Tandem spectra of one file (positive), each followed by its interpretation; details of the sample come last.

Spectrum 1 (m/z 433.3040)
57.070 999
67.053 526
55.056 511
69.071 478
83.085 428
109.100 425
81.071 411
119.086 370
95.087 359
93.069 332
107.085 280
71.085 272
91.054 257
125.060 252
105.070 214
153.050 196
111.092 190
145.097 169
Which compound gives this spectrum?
Low-mass fragments fit 125.060 C7H9O2+, 119.086 C9H11+, 111.092 C6H11N2+, 109.100 C8H13+, 107.085 C8H11+, 105.070 C8H9+, 91.054 C7H7+, 83.085 C6H11+, 71.085 C5H11+, 57.070 C4H9+. Commonly read as 91.054 (benzyl or tropylium), though other structures fit. Eluted at 45.6 min.

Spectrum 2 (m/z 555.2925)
155.010 999 C3H8O5P+
313.272 875 C19H37O3+
314.276 168
239.236 116 C16H31O+
317.062 101 C9H18O10P+
393.238 101 C19H38O6P+
98.984 92 H4O4P+
57.071 75 C4H9+
95.086 62 C7H11+
401.288 59 C22H41O6+
71.086 59 C5H11+
85.101 54 C6H13+
537.277 50 C25H46O10P+
109.028 49 C6H5O2+
156.014 49
81.069 43 C6H9+
83.086 36
109.100 35
What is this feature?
Probably LPI 16:0, C25H49O12P, as [M+H-H2O]+. Eluted at 45.6 min.

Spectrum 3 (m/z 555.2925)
155.009 999 C3H8O5P+
313.272 333 C19H37O3+
98.984 257 H4O4P+
57.070 199 C4H9+
95.085 136 C7H11+
71.086 126 C5H11+
85.101 94 C6H13+
109.101 87 C8H13+
81.070 80 C6H9+
83.086 70 C6H11+
314.276 51
97.101 46 C7H13+
69.071 44 C5H9+
109.029 43
123.115 36
99.041 30
81.035 29
67.054 29
What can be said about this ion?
A weak lead: LPI 16:0, C25H49O12P, [M+H-H2O]+. Eluted at 45.6 min.

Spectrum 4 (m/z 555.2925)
155.009 999 C3H8O5P+
98.984 765 H4O4P+
57.070 492 C4H9+
71.086 305 C5H11+
95.085 214 C7H11+
85.101 188 C6H13+
81.070 149 C6H9+
83.085 101 C6H11+
109.100 89 C8H13+
313.272 86 C19H37O3+
69.070 81 C5H9+
57.034 79 C3H5O+
67.055 77 C5H7+
81.033 75 C5H5O+
99.039 72
109.027 64 C6H5O2+
55.056 51
97.098 46
What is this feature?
Probably LPI 16:0, C25H49O12P, as [M+H-H2O]+. A better scan would help confirm this. Eluted at 45.6 min.

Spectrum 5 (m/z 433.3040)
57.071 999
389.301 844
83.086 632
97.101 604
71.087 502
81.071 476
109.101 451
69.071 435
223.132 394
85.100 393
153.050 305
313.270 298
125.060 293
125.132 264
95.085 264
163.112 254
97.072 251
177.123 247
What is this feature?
Low-mass fragments fit 163.112 C11H15O+, 125.132 C9H17+, 125.060 C7H9O2+, 109.101 C8H13+, 97.101 C7H13+, 95.085 C7H11+, 85.100 C6H13+, 83.086 C6H11+, 81.071 C6H9+, 57.071 C4H9+. Candidate ion formulas, none certain: C25H41N2O4+ (score 0.40, explains 76%). Eluted at 45.6 min.

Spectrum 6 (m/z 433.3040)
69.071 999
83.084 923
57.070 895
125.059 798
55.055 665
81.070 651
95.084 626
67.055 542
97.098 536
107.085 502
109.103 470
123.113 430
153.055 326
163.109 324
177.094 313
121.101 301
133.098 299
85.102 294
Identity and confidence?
Low-mass fragments fit 121.101 C9H13+, 107.085 C8H11+, 83.084 C6H11+, 81.070 C6H9+, 67.055 C5H7+, 57.070 C4H9+, 55.055 C4H7+. Eluted at 45.6 min.

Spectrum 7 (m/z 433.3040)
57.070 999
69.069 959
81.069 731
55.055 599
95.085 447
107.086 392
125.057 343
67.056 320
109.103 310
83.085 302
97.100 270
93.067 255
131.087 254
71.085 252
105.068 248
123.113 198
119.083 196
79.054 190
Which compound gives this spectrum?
Low-mass fragments fit 107.086 C8H11+, 97.100 C7H13+, 95.085 C7H11+, 83.085 C6H11+, 81.069 C6H9+, 79.054 C6H7+, 71.085 C5H11+, 69.069 C5H9+, 57.070 C4H9+, 55.055 C4H7+. Eluted at 45.6 min.

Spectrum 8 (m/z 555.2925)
155.009 999 C3H8O5P+
313.272 886 C19H37O3+
314.275 160
239.236 111 C16H31O+
393.237 111 C19H38O6P+
317.062 92 C9H18O10P+
95.085 83 C7H11+
98.985 82 H4O4P+
109.101 68 C8H13+
57.071 67 C4H9+
71.088 63
537.280 57 C25H46O10P+
401.286 55 C22H41O6+
83.086 46 C6H11+
81.069 43 C6H9+
109.029 41 C6H5O2+
97.101 37
85.101 34
Best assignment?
Probably LPI 16:0, C25H49O12P, as [M+H-H2O]+. Eluted at 45.7 min.

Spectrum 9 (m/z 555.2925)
155.009 999 C3H8O5P+
313.273 289 C19H37O3+
98.983 240 H4O4P+
71.085 195 C5H11+
57.071 177 C4H9+
95.085 151 C7H11+
85.100 115 C6H13+
81.070 84 C6H9+
83.085 79 C6H11+
109.100 73 C8H13+
314.274 61
123.115 50 C9H15+
97.101 49 C7H13+
69.071 46
109.029 44
239.236 43 C16H31O+
156.012 39
67.055 38
What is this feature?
A weak lead: LPI 16:0, C25H49O12P, [M+H-H2O]+. Eluted at 45.7 min.

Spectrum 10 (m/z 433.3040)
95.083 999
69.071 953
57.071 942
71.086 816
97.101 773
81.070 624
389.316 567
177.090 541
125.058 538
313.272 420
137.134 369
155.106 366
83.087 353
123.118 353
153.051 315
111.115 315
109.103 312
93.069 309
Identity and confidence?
Mass differences fit CO2 to 389.316. Low-mass fragments fit 97.101 C7H13+, 81.070 C6H9+, 71.086 C5H11+, 57.071 C4H9+. Eluted at 45.7 min.

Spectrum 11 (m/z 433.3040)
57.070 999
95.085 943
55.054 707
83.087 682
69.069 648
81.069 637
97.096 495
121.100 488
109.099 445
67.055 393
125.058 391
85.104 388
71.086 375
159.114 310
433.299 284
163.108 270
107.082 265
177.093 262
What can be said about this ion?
Low-mass fragments fit 95.085 C7H11+, 71.086 C5H11+, 69.069 C5H9+, 67.055 C5H7+, 57.070 C4H9+, 55.054 C4H7+. Eluted at 45.7 min.

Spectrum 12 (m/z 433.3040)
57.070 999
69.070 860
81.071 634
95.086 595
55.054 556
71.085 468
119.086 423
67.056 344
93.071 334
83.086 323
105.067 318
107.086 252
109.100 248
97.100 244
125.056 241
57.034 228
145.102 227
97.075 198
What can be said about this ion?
Low-mass fragments fit 107.086 C8H11+, 97.100 C7H13+, 97.075 C5H9N2+, 95.086 C7H11+, 83.086 C6H11+, 71.085 C5H11+, 69.070 C5H9+, 57.070 C4H9+, 57.034 C3H5O+, 55.054 C4H7+. Eluted at 45.7 min.

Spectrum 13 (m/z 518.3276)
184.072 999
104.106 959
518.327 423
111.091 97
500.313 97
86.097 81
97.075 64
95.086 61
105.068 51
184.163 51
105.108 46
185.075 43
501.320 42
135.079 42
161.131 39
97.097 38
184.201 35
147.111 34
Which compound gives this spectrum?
Low-mass fragments fit 111.091 C6H11N2+, 104.106 C5H14NO+, 95.086 C7H11+, 86.097 C5H12N+. Commonly read as 104.106 (choline), though other structures fit. Eluted at 45.8 min.

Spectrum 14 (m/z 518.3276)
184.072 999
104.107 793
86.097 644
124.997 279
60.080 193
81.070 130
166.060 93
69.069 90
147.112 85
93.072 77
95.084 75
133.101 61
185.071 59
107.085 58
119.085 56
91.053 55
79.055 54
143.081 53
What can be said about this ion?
Low-mass fragments fit 133.101 C10H13+, 119.085 C9H11+, 107.085 C8H11+, 104.107 C5H14NO+, 91.053 C7H7+, 86.097 C5H12N+, 81.070 C6H9+, 79.055 C6H7+, 69.069 C5H9+, 60.080 C3H10N+. Commonly read as 104.107 (choline), though other structures fit. Eluted at 45.8 min.

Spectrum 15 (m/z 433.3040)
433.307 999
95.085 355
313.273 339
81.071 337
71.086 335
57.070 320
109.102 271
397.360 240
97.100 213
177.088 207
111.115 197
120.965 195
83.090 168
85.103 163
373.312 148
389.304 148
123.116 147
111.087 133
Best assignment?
Low-mass fragments fit 123.116 C9H15+, 97.100 C7H13+, 95.085 C7H11+, 71.086 C5H11+, 57.070 C4H9+. Eluted at 45.8 min.

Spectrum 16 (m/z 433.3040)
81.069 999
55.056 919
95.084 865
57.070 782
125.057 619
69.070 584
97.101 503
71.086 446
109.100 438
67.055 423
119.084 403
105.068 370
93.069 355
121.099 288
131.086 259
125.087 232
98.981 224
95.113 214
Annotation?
Low-mass fragments fit 131.086 C10H11+, 97.101 C7H13+, 93.069 C7H9+, 81.069 C6H9+, 71.086 C5H11+, 69.070 C5H9+, 57.070 C4H9+. Eluted at 45.8 min.

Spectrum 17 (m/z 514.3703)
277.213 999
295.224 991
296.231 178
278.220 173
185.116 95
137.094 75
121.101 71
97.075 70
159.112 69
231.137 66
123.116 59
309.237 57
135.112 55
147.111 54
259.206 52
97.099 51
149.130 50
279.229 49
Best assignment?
Low-mass fragments fit 147.111 C6H15N2O2+, 135.112 C5H15N2O2+, 123.116 C9H15+, 121.101 C9H13+. Eluted at 45.8 min.

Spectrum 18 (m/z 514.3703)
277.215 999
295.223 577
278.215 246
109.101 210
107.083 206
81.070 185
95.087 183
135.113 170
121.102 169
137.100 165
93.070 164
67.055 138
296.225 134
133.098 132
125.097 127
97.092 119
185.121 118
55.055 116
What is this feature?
Low-mass fragments fit 109.101 C8H13+, 93.070 C7H9+, 81.070 C6H9+, 67.055 C5H7+, 55.055 C4H7+. Eluted at 45.8 min.

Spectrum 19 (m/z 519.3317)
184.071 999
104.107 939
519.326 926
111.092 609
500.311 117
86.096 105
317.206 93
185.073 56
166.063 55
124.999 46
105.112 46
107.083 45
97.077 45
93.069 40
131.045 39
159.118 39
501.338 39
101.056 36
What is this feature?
Low-mass fragments fit 111.092 C6H11N2+, 104.107 C5H14NO+, 86.096 C5H12N+. Commonly read as 104.107 (choline), though other structures fit. Eluted at 45.8 min.

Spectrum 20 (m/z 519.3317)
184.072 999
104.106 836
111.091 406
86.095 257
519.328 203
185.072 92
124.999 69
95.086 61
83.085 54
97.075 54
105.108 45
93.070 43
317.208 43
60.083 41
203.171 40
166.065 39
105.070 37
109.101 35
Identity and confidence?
Low-mass fragments fit 111.091 C6H11N2+, 104.106 C5H14NO+, 95.086 C7H11+, 86.095 C5H12N+, 83.085 C6H11+. Commonly read as 104.106 (choline), though other structures fit. Eluted at 45.8 min.

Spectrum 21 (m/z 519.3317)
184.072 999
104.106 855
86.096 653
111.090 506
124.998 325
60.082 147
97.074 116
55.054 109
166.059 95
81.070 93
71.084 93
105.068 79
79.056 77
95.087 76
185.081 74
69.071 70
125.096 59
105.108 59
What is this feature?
Low-mass fragments fit 104.106 C5H14NO+, 86.096 C5H12N+, 81.070 C6H9+, 71.084 C5H11+, 69.071 C5H9+, 60.082 C3H10N+, 55.054 C4H7+. Commonly read as 104.106 (choline), though other structures fit. Eluted at 45.8 min.

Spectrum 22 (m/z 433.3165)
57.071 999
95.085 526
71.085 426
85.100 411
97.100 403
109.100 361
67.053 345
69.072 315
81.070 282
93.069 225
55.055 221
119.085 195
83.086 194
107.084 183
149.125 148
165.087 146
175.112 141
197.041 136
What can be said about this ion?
Low-mass fragments fit 119.085 C9H11+, 109.100 C8H13+, 97.100 C7H13+, 95.085 C7H11+, 85.100 C6H13+, 83.086 C6H11+, 81.070 C6H9+, 71.085 C5H11+, 57.071 C4H9+, 55.055 C4H7+. Eluted at 45.9 min.

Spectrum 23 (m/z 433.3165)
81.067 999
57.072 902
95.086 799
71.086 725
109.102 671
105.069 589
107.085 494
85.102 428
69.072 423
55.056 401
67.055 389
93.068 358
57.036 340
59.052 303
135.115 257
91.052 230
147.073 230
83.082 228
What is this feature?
Low-mass fragments fit 109.102 C8H13+, 107.085 C8H11+, 105.069 C8H9+, 95.086 C7H11+, 71.086 C5H11+. Eluted at 45.9 min.

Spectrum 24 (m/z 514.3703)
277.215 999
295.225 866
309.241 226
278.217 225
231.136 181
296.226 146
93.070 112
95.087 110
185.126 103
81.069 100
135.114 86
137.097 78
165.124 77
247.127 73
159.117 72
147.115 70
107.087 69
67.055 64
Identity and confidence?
Low-mass fragments fit 159.117 C12H15+, 93.070 C7H9+, 81.069 C6H9+. Eluted at 45.9 min.

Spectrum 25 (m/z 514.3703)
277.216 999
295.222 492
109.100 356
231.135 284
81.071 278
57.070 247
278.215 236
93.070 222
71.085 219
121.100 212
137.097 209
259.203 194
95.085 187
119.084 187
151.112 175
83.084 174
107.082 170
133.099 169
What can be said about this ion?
Low-mass fragments fit 151.112 C10H15O+, 95.085 C7H11+, 93.070 C7H9+, 83.084 C6H11+, 71.085 C5H11+, 57.070 C4H9+. Eluted at 45.9 min.

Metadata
Source: Sarcandra hainanensis
Mass spectrometer: 6520B Q-TOF LC/MS
Study design: UPLC-MS/MS profiling of a Sarcandra hainanensis plant extract to discover lindenane sesquiterpenoids. Runs differ only by the precursor m/z range acquired; there is no comparison between experimental groups.
Sample metadata: material: plant extract
Project: UPLC-MS/MS data of Sarcandra hainanensis extract
